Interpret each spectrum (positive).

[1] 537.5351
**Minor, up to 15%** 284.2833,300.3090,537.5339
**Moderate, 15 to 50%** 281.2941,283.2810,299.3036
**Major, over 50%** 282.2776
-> Tentatively N-[2-(hexadecanoylamino)ethyl]hexadecanamide, CCCCCCCCCCCCCCCC(=O)NCCNC(=O)CCCCCCCCCCCCCCC or a related isomer (C34H68N2O2, [M+H]+). Class: Fatty Acyls. Confidence 0.68. Elutes at 680 s.
Possible structures for C34H68N2O2 [M+H]+ (probability): N-[2-(hexadecanoylamino)ethyl]hexadecanamide, CCCCCCCCCCCCCCCC(=O)NCCNC(=O)CCCCCCCCCCCCCCC, p=68%; other, p=32%
Peak formulas, by exact mass: 537.5339 C34H69N2O2+ (precursor); 299.3036 C18H39N2O+; 282.2776 C18H36NO+

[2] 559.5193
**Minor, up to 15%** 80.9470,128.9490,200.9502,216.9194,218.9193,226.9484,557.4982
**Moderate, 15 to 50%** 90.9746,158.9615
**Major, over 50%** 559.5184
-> Likely inorganic or metal-containing ion. Confidence 0.80. Elutes at 660 s.

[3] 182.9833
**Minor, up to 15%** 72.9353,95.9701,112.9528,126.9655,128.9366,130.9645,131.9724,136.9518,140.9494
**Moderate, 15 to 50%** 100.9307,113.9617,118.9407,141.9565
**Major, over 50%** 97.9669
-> Likely inorganic or metal-containing ion. Confidence 0.80. Elutes at 742 s.

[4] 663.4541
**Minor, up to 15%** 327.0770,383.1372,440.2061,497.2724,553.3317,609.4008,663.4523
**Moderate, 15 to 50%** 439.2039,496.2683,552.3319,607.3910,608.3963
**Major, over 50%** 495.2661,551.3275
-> [M+H]+ of C42H63O4P, probably Tris(2,4-di-tert-butylphenyl)phosphate, CC(C)(C)c1ccc(OP(=O)(Oc2ccc(C(C)(C)C)cc2C(C)(C)C)Oc2ccc(C(C)(C)C)cc2C(C)(C)C)c(C(C)(C)C)c1. Elutes at 654 s.

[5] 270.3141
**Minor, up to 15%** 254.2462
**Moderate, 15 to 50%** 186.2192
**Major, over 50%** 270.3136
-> Composition C18H40N+; not identified further. Class: Organonitrogen compounds. Confidence 1.00. Elutes at 673 s.
Peak formulas, by exact mass: 270.3136 C18H40N+ (precursor); 186.2192 C12H28N+ loss of C6H12

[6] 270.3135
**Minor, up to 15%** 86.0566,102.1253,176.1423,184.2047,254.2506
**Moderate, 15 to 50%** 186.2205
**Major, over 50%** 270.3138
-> Composition C18H40N+; not identified further. Class: Organonitrogen compounds. A better scan would help confirm this. Confidence 0.94. Elutes at 642 s.
Peak formulas, by exact mass: 270.3138 C18H40N+ (precursor); 186.2205 C12H28N+ loss of C6H12; 184.2047 C12H26N+ loss of C6H14

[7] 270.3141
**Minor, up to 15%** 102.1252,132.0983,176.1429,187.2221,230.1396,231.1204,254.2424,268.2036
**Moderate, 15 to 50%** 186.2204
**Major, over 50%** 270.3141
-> Composition C18H40N+; not identified further. Class: Organonitrogen compounds. A better scan would help confirm this. Confidence 0.97. Elutes at 727 s.
Peak formulas, by exact mass: 270.3141 C18H40N+ (precursor); 186.2204 C12H28N+ loss of C6H12

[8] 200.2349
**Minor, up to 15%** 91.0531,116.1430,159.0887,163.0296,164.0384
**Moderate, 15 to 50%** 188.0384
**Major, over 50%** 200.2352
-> Ion formula probably C13H30N+. Elutes at 725 s.

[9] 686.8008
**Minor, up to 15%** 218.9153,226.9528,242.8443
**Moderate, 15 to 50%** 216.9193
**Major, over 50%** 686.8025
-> Likely inorganic or metal-containing ion. Confidence 0.80. Elutes at 635 s.

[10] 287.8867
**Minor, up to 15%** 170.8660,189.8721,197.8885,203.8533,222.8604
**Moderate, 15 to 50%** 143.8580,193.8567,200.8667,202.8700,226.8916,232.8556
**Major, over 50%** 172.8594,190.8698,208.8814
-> Likely inorganic or metal-containing ion. Confidence 0.80. Elutes at 742 s.

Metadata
Species: Homo sapiens
Mass spectrometer: maXis
Preparation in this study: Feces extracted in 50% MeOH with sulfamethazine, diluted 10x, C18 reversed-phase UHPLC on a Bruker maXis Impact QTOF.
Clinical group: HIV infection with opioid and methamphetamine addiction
Treatment: no buffer
Material: feces
Method: C18 RP-UHPLC, Bruker maXis Impact
Extract: 50% methanol
Project: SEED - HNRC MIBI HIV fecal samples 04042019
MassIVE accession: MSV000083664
